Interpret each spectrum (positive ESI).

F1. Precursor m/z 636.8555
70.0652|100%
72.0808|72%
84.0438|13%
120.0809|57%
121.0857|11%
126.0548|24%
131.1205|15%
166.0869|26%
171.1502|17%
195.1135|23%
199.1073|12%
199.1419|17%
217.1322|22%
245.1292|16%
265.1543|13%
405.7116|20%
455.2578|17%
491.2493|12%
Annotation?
By mass alone: 166.0869 C9H12NO2+, 126.0548 C6H8NO2+, 120.0809 C8H10N+, 84.0438 C4H6NO+, 72.0808 C4H10N+, 70.0652 C4H8N+. Formula: undetermined. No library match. RT 10.8 min.

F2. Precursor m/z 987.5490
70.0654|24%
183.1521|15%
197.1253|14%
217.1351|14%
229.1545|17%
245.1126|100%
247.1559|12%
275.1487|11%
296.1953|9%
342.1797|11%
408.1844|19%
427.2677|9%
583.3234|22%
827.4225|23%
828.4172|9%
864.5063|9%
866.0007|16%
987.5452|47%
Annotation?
By mass alone: 70.0654 C4H8N+. Formula: undetermined. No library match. RT 10.9 min.

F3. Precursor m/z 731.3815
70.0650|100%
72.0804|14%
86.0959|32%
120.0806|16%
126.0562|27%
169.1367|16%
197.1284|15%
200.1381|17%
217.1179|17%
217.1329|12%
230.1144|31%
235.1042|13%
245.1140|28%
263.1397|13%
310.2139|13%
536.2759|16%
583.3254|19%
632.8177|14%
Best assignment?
By mass alone: 120.0806 C8H10N+, 86.0959 C5H12N+, 72.0804 C4H10N+, 70.0650 C4H8N+. Formula: undetermined. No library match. RT 10.9 min.

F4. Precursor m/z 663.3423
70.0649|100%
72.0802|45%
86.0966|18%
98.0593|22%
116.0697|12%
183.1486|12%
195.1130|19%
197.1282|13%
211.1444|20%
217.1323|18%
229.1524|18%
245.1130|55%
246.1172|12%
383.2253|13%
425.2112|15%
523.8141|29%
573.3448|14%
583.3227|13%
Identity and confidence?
By mass alone: 86.0966 C5H12N+, 72.0802 C4H10N+, 70.0649 C4H8N+. Formula: undetermined. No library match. RT 11.0 min.

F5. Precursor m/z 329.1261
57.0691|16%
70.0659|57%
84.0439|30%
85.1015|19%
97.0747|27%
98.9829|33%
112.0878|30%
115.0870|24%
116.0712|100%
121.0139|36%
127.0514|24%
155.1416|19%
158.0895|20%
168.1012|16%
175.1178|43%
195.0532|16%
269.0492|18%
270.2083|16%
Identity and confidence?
By mass alone: 116.0712 C5H10NO2+, 115.0870 C5H11N2O+, 85.1015 C6H13+, 84.0439 C4H6NO+. Formula: undetermined. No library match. RT 11.1 min.

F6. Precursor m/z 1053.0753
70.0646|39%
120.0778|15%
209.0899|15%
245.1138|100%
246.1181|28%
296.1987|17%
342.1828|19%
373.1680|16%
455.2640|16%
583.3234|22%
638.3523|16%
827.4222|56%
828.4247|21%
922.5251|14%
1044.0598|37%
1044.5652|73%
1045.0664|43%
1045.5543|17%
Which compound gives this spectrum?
By mass alone: 70.0646 C4H8N+. Formula: undetermined. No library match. RT 11.1 min.

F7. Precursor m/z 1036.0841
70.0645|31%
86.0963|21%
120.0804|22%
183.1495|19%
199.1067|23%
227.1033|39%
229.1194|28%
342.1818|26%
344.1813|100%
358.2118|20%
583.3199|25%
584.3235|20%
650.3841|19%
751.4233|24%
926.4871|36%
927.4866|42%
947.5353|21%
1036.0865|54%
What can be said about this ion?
By mass alone: 120.0804 C8H10N+, 86.0963 C5H12N+. Formula: undetermined. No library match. RT 11.2 min.

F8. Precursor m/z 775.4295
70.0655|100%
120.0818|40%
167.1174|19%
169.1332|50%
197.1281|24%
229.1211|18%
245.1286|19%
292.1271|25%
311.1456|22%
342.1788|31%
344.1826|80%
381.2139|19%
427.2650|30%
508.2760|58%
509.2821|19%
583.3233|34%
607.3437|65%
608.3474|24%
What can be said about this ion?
By mass alone: 169.1332 C9H17N2O+, 70.0655 C4H8N+. Formula: undetermined. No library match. RT 11.4 min.

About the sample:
Species: Pseudomonas aeruginosa
Mass spectrometer: timsTOF Pro
Medium: LB medium
Time: grown to OD600 about 2
Strain: isolate MHH16798
Material: bacterial cell pellet
Method: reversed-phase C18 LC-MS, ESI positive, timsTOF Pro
Extract: methanol
Title: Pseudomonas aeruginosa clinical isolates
